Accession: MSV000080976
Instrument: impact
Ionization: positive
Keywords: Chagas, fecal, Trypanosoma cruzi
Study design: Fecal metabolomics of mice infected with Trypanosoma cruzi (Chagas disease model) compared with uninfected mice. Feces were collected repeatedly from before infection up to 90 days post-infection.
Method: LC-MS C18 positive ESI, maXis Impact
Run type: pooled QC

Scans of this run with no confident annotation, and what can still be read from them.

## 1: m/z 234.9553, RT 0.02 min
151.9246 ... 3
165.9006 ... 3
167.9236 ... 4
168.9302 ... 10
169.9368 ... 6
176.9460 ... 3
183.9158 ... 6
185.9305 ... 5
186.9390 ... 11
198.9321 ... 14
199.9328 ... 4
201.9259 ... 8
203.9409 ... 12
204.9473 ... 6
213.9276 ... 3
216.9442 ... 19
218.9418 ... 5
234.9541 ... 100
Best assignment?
Reads as inorganic or metal-containing ion.

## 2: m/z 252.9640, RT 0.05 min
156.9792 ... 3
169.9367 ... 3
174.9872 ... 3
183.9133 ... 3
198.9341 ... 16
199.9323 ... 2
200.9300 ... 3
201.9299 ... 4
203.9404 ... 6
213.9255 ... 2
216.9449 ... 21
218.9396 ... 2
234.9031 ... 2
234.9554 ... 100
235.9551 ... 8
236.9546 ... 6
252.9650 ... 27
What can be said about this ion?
Reads as inorganic or metal-containing ion.

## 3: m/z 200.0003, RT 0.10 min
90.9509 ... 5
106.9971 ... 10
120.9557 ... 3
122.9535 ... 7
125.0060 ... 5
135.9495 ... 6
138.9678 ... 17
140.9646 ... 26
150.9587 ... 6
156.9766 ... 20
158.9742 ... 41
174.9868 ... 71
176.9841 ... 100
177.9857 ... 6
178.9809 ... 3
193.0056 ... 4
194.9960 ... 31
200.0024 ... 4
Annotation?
Reads as inorganic or metal-containing ion.

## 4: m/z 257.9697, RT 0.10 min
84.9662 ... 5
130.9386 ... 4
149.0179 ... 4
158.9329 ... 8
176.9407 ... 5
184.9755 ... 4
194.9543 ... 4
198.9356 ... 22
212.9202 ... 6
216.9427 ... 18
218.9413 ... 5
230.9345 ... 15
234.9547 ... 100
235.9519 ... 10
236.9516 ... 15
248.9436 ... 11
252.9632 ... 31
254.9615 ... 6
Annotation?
Reads as inorganic or metal-containing ion.

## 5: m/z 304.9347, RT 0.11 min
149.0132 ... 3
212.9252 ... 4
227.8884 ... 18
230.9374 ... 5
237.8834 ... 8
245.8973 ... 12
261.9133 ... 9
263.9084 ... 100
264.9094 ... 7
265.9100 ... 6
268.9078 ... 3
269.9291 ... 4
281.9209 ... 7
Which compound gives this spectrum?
Reads as inorganic or metal-containing ion.

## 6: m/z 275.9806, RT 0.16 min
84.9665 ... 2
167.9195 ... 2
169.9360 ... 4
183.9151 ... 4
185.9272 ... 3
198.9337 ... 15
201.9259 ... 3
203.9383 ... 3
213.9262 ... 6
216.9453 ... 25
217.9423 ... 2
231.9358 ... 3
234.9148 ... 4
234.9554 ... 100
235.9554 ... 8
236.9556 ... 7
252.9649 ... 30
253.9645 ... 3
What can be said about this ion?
Reads as inorganic or metal-containing ion.

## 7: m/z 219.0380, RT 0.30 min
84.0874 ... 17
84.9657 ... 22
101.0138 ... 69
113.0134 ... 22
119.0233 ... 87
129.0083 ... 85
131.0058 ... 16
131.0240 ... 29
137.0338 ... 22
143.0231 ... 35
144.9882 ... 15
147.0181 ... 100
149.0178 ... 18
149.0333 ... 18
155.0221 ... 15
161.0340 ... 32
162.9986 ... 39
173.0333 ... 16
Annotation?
Precursor loses CH2O2 to 173.0333, CH2O2 + H2O to 155.0221. No confident formula. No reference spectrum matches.

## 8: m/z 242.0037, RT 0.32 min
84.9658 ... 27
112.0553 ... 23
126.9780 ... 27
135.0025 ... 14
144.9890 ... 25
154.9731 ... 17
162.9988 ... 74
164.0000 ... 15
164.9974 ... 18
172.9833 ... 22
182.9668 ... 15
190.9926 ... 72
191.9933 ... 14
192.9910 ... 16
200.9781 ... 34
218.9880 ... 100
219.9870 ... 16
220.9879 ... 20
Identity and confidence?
Reads as inorganic or metal-containing ion.

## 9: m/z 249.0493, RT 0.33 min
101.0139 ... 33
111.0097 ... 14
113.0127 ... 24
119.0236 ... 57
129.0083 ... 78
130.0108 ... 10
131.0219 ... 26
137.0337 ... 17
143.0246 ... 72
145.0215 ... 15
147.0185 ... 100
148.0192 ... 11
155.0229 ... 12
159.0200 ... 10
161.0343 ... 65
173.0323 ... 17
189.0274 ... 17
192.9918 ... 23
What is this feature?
Likely calcium adduct ion: CaC11H14N2Cl+.

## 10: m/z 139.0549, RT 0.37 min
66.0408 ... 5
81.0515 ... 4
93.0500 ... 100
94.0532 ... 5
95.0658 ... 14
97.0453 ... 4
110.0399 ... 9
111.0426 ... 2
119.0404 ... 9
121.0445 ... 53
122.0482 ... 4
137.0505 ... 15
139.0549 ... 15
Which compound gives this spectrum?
Precursor loses H2O to 121.0445, CO2 to 95.0658, CH2O2 to 93.0500. Formula candidates: C3H11N2O2S+, score 0.39. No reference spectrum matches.

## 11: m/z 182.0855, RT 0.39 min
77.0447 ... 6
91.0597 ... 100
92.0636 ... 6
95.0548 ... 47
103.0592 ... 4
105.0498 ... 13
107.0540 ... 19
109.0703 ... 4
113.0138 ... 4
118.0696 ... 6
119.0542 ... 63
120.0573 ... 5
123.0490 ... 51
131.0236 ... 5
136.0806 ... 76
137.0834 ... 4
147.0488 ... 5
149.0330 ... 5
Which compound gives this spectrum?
Precursor loses CH2O2 to 136.0806, C2H5NO2 to 107.0540. No confident formula. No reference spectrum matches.

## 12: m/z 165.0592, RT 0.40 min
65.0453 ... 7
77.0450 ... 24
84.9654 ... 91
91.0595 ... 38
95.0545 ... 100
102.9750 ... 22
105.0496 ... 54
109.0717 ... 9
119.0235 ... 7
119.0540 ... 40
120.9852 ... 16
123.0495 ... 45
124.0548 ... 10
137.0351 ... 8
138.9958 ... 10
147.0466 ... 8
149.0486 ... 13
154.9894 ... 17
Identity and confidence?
Reads as inorganic or metal-containing ion. This scan alone may not settle the call.

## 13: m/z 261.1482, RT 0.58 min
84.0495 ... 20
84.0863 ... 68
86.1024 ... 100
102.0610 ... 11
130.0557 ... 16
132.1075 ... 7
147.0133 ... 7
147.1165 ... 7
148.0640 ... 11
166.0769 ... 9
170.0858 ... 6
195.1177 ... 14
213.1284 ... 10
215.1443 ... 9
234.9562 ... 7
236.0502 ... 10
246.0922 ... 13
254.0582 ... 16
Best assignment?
Ion formula probably C11H21N2O5+. This scan alone may not settle the call. Much of the strong signal is not assigned to this ion.

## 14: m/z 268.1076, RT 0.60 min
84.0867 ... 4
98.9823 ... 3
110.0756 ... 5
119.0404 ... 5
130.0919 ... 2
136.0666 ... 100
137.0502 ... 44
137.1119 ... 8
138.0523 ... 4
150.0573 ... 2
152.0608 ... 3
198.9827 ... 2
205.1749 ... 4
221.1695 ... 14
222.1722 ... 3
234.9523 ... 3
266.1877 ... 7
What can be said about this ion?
Ion formula probably C10H14N5O4+. This scan alone may not settle the call. Much of the strong signal is not assigned to this ion.

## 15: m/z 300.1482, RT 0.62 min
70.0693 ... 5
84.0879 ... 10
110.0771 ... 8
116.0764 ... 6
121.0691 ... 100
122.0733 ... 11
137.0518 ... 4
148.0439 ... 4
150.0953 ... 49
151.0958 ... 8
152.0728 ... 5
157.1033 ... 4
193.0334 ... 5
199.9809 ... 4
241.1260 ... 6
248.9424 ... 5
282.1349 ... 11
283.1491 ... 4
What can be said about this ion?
Ion formula probably C14H22NO6+. This scan alone may not settle the call. Much of the strong signal is not assigned to this ion.

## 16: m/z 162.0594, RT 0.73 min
79.0590 ... 10
89.0442 ... 41
95.0535 ... 7
104.0544 ... 17 (C4H10NS+ loss of C2H2O2)
105.0592 ... 12
106.0695 ... 18 (C4H12NS+ loss of C2O2)
107.0547 ... 29
109.0273 ... 7
115.0557 ... 5
116.0546 ... 100 (C5H10NS+ loss of CH2O2)
117.0379 ... 4 (C5H9OS+ loss of CH3NO)
117.0621 ... 14
132.0481 ... 12 (C5H10NOS+ loss of CH2O)
133.0572 ... 29
134.0645 ... 57 (C5H12NOS+ loss of CO)
144.0519 ... 31
160.0807 ... 5
162.0600 ... 46 (C6H12NO2S+ (precursor))
Identity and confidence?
Ion C6H12NO2S+, likely [M+H]+ of C6H11NO2S; structure open.

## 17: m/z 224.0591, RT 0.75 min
106.0700 ... 4
107.0548 ... 3
116.0542 ... 12 (C5H10NS+)
117.0607 ... 2
134.0649 ... 22 (C5H12NOS+ loss of C2H2O4)
144.0497 ... 15 (C6H10NOS+ loss of CH4O4)
162.0594 ... 100 (C6H12NO2S+ loss of CH2O3)
163.0628 ... 7
164.0386 ... 7 (C5H10NO3S+ loss of C2H4O2)
Identity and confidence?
Ion formula probably C7H14NO5S+. Another ion of the same compound would help confirm this.

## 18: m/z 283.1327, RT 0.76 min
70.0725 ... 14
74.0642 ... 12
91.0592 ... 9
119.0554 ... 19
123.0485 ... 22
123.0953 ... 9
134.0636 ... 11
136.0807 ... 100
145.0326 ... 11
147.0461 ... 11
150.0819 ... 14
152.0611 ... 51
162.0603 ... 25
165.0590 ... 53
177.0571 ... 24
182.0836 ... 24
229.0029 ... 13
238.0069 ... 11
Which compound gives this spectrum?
Ion formula probably C13H19N2O5+. This scan alone may not settle the call. Much of the strong signal is not assigned to this ion.

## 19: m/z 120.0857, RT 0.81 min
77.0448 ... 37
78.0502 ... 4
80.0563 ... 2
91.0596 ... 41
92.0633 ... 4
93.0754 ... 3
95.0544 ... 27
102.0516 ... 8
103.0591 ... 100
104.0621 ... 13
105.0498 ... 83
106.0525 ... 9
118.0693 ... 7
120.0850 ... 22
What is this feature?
Ion formula probably C5H14NS+. The call may need more than this one scan.

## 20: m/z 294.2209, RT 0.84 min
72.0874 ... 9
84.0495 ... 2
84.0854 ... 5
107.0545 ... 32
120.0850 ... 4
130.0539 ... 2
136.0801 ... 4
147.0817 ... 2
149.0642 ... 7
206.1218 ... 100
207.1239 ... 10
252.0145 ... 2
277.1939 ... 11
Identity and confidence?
Ion formula probably C16H28N3O2+. Much of the strong signal is not assigned to this ion.

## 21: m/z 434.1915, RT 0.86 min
127.0911 ... 18
159.0633 ... 10
169.1013 ... 49 (C13H13+)
183.1171 ... 6 (C14H15+)
201.0730 ... 33
235.0607 ... 7
240.1745 ... 9
257.2011 ... 9
272.1461 ... 10
289.1724 ... 8 (C12H25N4O2S+)
306.1320 ... 9 (C12H24N3O2S2+)
323.1600 ... 18 (C12H27N4O2S2+)
347.1591 ... 5 (C14H27N4O2S2+ loss of C3H5NO2)
374.1727 ... 8 (C15H28N5O2S2+ loss of C2H4O2)
392.1802 ... 19 (C15H30N5O3S2+ loss of C2H2O)
393.1847 ... 6
416.1815 ... 11 (C17H30N5O3S2+ loss of H2O)
434.1918 ... 100 (C17H32N5O4S2+ (precursor))
What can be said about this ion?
Ion C17H32N5O4S2+, likely [M+H]+ of C17H31N5O4S2; structure open. This scan alone may not settle the call.

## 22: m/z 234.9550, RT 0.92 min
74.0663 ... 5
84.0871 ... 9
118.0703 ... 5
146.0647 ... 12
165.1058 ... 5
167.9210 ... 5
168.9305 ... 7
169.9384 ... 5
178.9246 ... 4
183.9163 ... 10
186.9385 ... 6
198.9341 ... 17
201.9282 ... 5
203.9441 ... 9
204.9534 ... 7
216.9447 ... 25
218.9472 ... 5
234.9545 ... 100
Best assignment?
Reads as inorganic or metal-containing ion.

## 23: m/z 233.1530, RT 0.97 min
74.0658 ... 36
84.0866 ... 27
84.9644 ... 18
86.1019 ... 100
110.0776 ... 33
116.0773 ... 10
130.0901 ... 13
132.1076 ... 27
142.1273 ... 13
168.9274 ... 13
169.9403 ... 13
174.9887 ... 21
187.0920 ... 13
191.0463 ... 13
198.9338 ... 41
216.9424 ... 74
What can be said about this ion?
Ion formula probably C10H21N2O4+. This scan alone may not settle the call. Much of the strong signal is not assigned to this ion.

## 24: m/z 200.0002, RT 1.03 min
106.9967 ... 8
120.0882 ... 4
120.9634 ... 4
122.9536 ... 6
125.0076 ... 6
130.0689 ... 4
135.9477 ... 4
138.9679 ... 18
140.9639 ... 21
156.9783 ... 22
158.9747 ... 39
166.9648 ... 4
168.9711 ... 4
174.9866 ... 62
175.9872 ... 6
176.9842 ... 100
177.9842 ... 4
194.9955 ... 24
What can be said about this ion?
Reads as inorganic or metal-containing ion.

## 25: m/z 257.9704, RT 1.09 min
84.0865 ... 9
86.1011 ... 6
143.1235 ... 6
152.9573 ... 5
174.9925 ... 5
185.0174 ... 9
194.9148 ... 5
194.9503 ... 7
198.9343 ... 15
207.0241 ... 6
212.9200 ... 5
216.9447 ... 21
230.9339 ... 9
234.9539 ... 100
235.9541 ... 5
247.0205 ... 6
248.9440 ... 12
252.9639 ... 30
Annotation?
Reads as inorganic or metal-containing ion.
